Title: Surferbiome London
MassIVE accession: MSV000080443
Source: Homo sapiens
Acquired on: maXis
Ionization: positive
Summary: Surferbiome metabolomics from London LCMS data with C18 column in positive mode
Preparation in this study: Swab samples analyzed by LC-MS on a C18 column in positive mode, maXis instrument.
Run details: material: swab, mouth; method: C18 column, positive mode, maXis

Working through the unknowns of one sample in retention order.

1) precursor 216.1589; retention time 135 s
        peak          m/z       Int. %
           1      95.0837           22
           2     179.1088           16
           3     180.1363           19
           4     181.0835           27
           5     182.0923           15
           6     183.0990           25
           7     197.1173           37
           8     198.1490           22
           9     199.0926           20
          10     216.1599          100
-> Tentative composition C11H22NO3+. Much of the strong signal is not assigned to this ion.

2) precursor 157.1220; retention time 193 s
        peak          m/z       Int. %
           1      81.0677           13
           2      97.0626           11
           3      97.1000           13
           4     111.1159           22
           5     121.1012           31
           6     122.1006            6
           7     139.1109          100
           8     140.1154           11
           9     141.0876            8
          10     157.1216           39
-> Ion C9H17O2+, likely [M+H]+ of C9H16O2; structure open. This scan alone may not settle the call. (p = 0.71).
Peak assignments: 97.1000 = C7H13+ loss of C2H4O2; 111.1159 = C8H15+ loss of CH2O2; 121.1012 = C9H13+ loss of 2 H2O; 139.1109 = C9H15O+ loss of H2O; 157.1216 = C9H17O2+ (precursor)
Possible structures for C9H16O2 [M+H]+ (probability): Delta-nonalactone, CCCCC1CCCC(=O)O1, p=0.20; -Nonanolactone, CCCCCC1CCC(=O)O1, p=0.09; 3-Methyl-4-octanolide, CCCCC1OC(=O)CC1C, p=0.05; not listed, p=0.66

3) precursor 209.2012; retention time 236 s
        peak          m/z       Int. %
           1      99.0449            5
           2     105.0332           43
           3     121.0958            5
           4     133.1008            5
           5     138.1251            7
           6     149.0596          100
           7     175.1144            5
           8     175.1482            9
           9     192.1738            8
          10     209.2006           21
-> Tentative composition C13H25N2+. The call may need more than this one scan. Much of the strong signal is not assigned to this ion.

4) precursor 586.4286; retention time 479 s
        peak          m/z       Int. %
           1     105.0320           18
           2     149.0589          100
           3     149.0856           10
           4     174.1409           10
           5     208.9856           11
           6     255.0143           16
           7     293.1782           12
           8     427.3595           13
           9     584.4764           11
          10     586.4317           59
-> Unknown.
